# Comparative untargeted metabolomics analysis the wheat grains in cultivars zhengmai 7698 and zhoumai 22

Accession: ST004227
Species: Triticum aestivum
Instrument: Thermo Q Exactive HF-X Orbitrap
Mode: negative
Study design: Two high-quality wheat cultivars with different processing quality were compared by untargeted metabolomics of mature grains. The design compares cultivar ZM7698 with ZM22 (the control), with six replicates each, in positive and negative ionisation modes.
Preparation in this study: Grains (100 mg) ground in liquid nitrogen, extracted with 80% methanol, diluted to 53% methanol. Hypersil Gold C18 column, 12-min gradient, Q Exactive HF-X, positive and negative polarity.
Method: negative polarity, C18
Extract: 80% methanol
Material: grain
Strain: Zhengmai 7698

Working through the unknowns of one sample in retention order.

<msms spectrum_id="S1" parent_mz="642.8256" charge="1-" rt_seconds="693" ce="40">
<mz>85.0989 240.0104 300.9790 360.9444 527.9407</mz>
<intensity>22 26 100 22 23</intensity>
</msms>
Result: Likely inorganic or metal-containing ion.

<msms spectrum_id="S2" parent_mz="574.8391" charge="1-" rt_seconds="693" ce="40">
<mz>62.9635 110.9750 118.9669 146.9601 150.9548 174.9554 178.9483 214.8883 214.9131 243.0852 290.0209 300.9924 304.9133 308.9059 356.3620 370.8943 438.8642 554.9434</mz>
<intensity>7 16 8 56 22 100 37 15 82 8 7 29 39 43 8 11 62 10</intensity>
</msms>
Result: Likely inorganic or metal-containing ion.

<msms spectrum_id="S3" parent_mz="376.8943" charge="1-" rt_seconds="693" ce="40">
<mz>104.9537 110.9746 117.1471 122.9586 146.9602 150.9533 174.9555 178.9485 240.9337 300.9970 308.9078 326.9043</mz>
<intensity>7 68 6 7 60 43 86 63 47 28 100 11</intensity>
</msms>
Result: Likely inorganic or metal-containing ion.

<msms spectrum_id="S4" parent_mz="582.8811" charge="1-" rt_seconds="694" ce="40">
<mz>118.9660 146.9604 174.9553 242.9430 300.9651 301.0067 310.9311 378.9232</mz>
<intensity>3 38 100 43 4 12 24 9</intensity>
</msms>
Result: Likely inorganic or metal-containing ion.

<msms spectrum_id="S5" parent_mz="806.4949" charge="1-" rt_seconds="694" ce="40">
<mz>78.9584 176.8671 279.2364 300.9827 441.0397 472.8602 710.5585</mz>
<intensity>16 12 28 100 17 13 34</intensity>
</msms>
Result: Best ion formula, uncertain: C42H74NNaO10P-. This ion alone may not settle the call.

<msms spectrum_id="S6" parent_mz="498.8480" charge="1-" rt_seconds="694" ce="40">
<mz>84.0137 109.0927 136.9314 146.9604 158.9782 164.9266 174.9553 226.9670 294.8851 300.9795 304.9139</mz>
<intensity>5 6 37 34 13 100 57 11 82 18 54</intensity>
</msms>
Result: Likely inorganic or metal-containing ion.

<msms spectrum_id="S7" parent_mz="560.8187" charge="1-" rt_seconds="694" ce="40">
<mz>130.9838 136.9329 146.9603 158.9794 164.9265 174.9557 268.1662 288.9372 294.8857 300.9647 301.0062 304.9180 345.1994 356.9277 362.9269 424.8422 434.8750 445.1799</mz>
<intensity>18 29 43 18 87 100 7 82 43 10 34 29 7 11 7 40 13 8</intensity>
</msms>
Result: Likely inorganic or metal-containing ion.

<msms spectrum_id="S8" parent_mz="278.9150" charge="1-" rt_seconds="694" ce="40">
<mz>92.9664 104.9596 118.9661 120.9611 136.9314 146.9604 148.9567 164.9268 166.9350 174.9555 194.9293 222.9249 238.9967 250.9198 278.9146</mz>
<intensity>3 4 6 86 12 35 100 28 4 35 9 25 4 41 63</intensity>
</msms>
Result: Likely inorganic or metal-containing ion. The spectrum may be mixed.
